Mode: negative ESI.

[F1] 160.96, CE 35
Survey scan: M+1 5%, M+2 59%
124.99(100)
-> Best ion formula, uncertain: C6H3Cl2O-. May be an in-source fragment. Eluted at 7 s.

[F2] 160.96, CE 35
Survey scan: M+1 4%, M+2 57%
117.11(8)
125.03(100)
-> Best ion formula, uncertain: C6H3Cl2O-. May be an in-source fragment. Eluted at 9 s.

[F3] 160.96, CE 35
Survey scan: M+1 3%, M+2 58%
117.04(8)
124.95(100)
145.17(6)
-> Best ion formula, uncertain: C6H3Cl2O-. May be an in-source fragment. Eluted at 10 s.

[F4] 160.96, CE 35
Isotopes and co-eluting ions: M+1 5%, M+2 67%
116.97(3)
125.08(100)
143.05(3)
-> Best ion formula, uncertain: C6H3Cl2O-. May be an in-source fragment. Eluted at 16 s.

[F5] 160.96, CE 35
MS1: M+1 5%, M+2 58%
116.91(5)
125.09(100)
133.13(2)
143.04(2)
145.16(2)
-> Best ion formula, uncertain: C6H3Cl2O-. May be an in-source fragment. Eluted at 17 s.

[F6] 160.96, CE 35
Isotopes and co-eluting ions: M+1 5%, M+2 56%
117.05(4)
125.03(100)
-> Best ion formula, uncertain: C6H3Cl2O-. May be an in-source fragment. Eluted at 21 s.

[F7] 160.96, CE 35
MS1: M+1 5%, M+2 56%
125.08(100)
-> Composition C6H3Cl2O-; not identified further. May be an in-source fragment. Eluted at 24 s.

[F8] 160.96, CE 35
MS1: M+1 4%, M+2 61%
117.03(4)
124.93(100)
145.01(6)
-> Composition C6H3Cl2O-; not identified further. May be an in-source fragment. Eluted at 26 s.

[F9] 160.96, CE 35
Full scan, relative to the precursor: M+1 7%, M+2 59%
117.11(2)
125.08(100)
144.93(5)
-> Composition C6H3Cl2O-; not identified further. May be an in-source fragment. Eluted at 30 s.

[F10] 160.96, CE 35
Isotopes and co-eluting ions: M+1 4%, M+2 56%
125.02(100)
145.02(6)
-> Best ion formula, uncertain: C6H3Cl2O-. May be an in-source fragment. Eluted at 32 s.

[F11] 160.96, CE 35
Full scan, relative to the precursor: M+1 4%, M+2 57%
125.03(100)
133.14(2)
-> Best ion formula, uncertain: C6H3Cl2O-. May be an in-source fragment. Eluted at 33 s.

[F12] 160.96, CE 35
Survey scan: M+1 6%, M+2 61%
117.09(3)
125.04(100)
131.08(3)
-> Best ion formula, uncertain: C6H3Cl2O-. May be an in-source fragment. Eluted at 35 s.

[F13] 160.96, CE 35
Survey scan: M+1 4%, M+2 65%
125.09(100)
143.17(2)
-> Best ion formula, uncertain: C6H3Cl2O-. May be an in-source fragment. Eluted at 37 s.

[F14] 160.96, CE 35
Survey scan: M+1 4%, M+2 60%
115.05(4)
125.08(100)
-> Best ion formula, uncertain: C6H3Cl2O-. May be an in-source fragment. Eluted at 42 s.

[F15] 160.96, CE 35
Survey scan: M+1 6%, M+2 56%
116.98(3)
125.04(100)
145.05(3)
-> Composition C6H3Cl2O-; not identified further. May be an in-source fragment. Eluted at 49 s.

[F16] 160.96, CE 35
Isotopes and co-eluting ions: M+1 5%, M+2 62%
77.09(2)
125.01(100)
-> Composition C6H3Cl2O-; not identified further. May be an in-source fragment. Eluted at 51 s.

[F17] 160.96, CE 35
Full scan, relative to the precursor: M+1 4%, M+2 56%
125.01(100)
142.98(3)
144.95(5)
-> Best ion formula, uncertain: C6H3Cl2O-. May be an in-source fragment. Eluted at 57 s.

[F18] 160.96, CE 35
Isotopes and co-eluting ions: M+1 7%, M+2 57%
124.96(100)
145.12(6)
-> Best ion formula, uncertain: C6H3Cl2O-. May be an in-source fragment. Eluted at 58 s.

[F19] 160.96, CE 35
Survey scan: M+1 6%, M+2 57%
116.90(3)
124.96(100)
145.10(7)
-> Best ion formula, uncertain: C6H3Cl2O-. May be an in-source fragment. Eluted at 60 s.

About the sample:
Listed for the study as a whole: Jatropha curcas, blank sample
MS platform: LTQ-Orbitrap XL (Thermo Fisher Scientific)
This injection: dev stage: stage 1 (female flower-buds); isolate: KDRI2022_SE15_JC0001; tissue: fruit; organism: Jatropha curcas
Project: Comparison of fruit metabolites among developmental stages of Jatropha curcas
